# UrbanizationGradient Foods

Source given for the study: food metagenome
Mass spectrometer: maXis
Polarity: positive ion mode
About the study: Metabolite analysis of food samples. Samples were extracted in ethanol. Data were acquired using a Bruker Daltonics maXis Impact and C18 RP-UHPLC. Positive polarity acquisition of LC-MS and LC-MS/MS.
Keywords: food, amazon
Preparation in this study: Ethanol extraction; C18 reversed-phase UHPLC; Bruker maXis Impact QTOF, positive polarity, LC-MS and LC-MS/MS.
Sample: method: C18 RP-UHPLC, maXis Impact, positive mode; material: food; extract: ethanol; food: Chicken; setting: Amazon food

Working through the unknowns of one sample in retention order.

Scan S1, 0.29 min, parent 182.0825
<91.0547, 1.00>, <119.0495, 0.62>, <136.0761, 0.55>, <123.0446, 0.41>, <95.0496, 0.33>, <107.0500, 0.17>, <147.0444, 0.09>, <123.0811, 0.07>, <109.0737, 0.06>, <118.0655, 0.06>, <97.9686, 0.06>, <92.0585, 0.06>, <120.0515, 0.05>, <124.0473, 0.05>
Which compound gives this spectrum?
[M+H]+ of C9H11NO3, probably Tyrosine, NC(Cc1ccc(O)cc1)C(=O)O.
Possible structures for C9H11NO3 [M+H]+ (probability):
  Tyrosine, NC(Cc1ccc(O)cc1)C(=O)O (0.89)
  other (0.11)
Peaks:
  91.0547 C7H7+ benzyl/tropylium
  95.0496 C6H7O+ (loss of C3H5NO2)
  107.0500 C7H7O+ hydroxybenzyl
  118.0655 C8H8N+ (loss of CH2O2 + H2O)
  119.0495 C8H7O+ (loss of CH5NO2)
  136.0761 C8H10NO+ tyrosine immonium
  147.0444 C9H7O2+ (loss of H2O + NH3)

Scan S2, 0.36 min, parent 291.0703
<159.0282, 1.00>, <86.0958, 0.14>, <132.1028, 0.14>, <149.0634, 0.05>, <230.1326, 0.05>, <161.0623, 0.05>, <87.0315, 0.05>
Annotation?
Best ion formula, uncertain: C10H12N4NaO5+.
Possible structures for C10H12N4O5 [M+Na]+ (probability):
  Inosine, O=c1nc[nH]c2c1ncn2C1OC(CO)C(O)C1O (0.48)
  other (0.52)
Peaks:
  159.0282 C5H4N4NaO+ (loss of C5H8O4)

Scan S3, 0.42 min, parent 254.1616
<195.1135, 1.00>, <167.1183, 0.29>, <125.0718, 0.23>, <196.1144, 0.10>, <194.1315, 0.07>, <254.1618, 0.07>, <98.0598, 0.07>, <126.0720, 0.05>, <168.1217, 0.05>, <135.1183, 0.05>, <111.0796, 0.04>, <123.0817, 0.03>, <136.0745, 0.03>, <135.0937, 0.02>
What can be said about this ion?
Tentatively Verpacamide A, NC(N)=NCCCC1NC(=O)C2CCCN2C1=O or a related isomer (C11H19N5O2, [M+H]+).
Possible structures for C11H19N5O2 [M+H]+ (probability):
  Verpacamide A, NC(N)=NCCCC1NC(=O)C2CCCN2C1=O (0.68)
  other (0.32)
Peaks:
  98.0598 C5H8NO+ (loss of C6H12N4O)
  125.0718 C6H9N2O+ (loss of C5H11N3O)
  167.1183 C9H15N2O+ (loss of C2H5N3O)
  195.1135 C10H15N2O2+ (loss of CH5N3)
  254.1618 C11H20N5O2+ (precursor)

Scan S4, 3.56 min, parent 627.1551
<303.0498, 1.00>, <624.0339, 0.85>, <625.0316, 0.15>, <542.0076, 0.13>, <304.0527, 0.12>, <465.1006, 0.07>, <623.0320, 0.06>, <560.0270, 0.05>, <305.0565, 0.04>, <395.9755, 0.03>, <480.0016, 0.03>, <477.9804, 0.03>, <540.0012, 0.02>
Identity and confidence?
The ion is C27H31O17+. A better scan would help confirm this. Some main peaks are unassigned, so the spectrum may be mixed.

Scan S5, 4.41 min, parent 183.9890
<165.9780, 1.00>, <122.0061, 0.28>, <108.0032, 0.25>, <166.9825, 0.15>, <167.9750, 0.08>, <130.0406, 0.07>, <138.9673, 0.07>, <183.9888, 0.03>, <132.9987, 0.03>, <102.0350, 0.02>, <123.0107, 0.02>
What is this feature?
[M+H]+ of C7H5NOS2; best candidate, uncertain: 2-hydroxysulfanyl-1,3-benzothiazole, OSc1nc2ccccc2s1.
Possible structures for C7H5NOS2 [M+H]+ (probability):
  2-hydroxysulfanyl-1,3-benzothiazole, OSc1nc2ccccc2s1 (0.60)
  other (0.40)
Peaks:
  108.0032 C6H4S+•
  122.0061 C6H4NS+ (loss of CH2OS)
  165.9780 C7H4NS2+ (loss of H2O)
  183.9888 C7H6NOS2+ (precursor)

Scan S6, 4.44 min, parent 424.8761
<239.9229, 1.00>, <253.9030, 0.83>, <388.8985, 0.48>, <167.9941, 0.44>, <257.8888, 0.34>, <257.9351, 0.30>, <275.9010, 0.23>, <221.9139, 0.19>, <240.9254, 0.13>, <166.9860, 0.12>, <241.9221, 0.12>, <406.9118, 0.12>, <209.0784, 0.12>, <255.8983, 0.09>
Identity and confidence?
Likely inorganic or metal-containing ion.

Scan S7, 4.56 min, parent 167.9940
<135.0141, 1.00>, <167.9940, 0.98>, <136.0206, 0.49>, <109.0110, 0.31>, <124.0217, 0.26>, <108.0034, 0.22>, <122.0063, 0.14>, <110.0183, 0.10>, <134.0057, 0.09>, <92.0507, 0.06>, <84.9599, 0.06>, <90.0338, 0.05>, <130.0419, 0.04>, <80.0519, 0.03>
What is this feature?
[M+H]+ of C7H5NS2, probably 2-Mercaptobenzothiazole, Sc1nc2ccccc2s1.
Possible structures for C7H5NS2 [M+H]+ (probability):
  2-Mercaptobenzothiazole, Sc1nc2ccccc2s1 (0.75)
  other (0.25)
Peaks:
  90.0338 C6H4N+ (loss of CH2S2)
  92.0507 C6H6N+ (loss of CS2)
  108.0034 C6H4S+•
  109.0110 C6H5S+ (loss of CHNS)
  110.0183 C6H6S+•
  122.0063 C6H4NS+ (loss of CH2S)
  124.0217 C6H6NS+ (loss of CS)
  134.0057 C7H4NS+ (loss of H2S)
  135.0141 C7H5NS+•
  167.9940 C7H6NS2+ (precursor)

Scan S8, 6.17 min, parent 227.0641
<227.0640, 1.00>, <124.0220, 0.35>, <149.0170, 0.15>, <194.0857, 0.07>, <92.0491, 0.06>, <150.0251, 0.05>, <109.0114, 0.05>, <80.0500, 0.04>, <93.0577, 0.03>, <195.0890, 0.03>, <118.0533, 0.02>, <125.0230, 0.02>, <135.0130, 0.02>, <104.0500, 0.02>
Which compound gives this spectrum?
[M+H]+ of C13H10N2S; best candidate, uncertain: N-phenyl-1,3-benzothiazol-2-amine, c1ccc(Nc2nc3ccccc3s2)cc1.
Possible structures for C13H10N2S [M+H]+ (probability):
  N-phenyl-1,3-benzothiazol-2-amine, c1ccc(Nc2nc3ccccc3s2)cc1 (0.56)
  other (0.44)
Peaks:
  80.0500 C5H6N+ (loss of C8H5NS)
  92.0491 C6H6N+ (loss of C7H5NS)
  104.0500 C7H6N+ (loss of C6H5NS)
  109.0114 C6H5S+ (loss of C7H6N2)
  124.0220 C6H6NS+ (loss of C7H5N)
  149.0170 C7H5N2S+ (loss of C6H6)
  150.0251 C7H6N2S+•
  227.0640 C13H11N2S+ (precursor)

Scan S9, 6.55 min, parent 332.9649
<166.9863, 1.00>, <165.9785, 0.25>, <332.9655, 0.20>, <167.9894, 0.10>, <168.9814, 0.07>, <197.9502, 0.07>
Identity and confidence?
Likely inorganic or metal-containing ion.

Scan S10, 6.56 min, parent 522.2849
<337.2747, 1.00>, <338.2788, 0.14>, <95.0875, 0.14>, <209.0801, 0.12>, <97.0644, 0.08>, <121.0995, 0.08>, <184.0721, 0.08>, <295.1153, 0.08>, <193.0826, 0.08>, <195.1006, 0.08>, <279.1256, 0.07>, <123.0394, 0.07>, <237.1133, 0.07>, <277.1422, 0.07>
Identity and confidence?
Best ion formula, uncertain: C24H45NO9P+. A better scan would help confirm this.
Peaks:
  97.0644 C6H9O+
  337.2747 C21H37O3+ (loss of C3H8NO6P)

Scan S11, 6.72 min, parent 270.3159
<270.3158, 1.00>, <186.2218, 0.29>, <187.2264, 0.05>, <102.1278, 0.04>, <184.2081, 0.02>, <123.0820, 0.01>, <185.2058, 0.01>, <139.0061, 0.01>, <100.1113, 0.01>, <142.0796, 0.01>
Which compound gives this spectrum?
The ion is C18H40N+. Class: Organonitrogen compounds. A better scan would help confirm this.
Peaks:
  102.1278 C6H16N+ (loss of C12H24)
  186.2218 C12H28N+ (loss of C6H12)
  270.3158 C18H40N+ (precursor)

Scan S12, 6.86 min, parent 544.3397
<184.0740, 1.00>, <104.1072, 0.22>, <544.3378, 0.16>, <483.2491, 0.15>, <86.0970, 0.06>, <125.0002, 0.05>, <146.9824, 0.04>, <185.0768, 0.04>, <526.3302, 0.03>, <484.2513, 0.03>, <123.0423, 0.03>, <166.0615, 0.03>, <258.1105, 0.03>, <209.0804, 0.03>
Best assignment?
Likely the lipid LPC 20:4 (C28H50NO7P, [M+H]+).
Peaks:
  86.0970 C5H12N+
  104.1072 C5H14NO+
  125.0002 C2H6O4P+
  184.0740 C5H15NO4P+
  544.3378 C28H51NO7P+ (precursor)

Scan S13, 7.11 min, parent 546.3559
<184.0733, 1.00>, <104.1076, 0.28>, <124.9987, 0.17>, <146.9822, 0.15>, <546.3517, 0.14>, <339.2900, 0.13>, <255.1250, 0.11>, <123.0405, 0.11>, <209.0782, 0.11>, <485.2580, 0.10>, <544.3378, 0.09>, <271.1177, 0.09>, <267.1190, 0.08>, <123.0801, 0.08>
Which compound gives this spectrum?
Tentatively the lipid LPC 20:3 (C28H52NO7P, [M+H]+).
Peaks:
  104.1076 C5H14NO+
  184.0733 C5H15NO4P+
  339.2900 C21H39O3+
  546.3517 C28H53NO7P+ (precursor)

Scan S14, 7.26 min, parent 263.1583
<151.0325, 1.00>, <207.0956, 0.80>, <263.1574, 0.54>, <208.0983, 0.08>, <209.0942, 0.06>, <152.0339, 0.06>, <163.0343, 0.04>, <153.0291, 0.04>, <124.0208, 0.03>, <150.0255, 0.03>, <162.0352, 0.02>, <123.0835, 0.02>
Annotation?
[M+H]+ of C15H22N2S; best candidate, uncertain: N,N-dibutyl-1,3-benzothiazol-2-amine, CCCCN(CCCC)c1nc2ccccc2s1. Class: Benzothiazoles.
Possible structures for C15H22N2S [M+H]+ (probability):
  N,N-dibutyl-1,3-benzothiazol-2-amine, CCCCN(CCCC)c1nc2ccccc2s1 (0.52)
  N,N-bis(2-methylpropyl)-1,3-benzothiazol-2-amine, CC(C)CN(CC(C)C)c1nc2ccccc2s1 (0.04)
  other (0.44)
Peaks:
  151.0325 C7H7N2S+ (loss of C8H16)
  207.0956 C11H15N2S+ (loss of C4H8)
  263.1574 C15H23N2S+ (precursor)

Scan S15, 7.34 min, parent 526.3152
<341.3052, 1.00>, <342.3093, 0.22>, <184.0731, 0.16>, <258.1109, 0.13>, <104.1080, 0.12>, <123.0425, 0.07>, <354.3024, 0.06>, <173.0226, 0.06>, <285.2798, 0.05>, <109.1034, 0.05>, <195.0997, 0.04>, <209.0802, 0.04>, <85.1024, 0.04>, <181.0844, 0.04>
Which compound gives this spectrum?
Likely the lipid LPS 18:0 (C24H48NO9P, [M+H]+). A better scan would help confirm this.
Peaks:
  104.1080 C5H14NO+
  184.0731 C5H15NO4P+
  258.1109 C8H21NO6P+
  285.2798 C18H37O2+
  341.3052 C21H41O3+ (loss of C3H8NO6P)
  354.3024 C21H40NO3+ (loss of C3H9O6P)
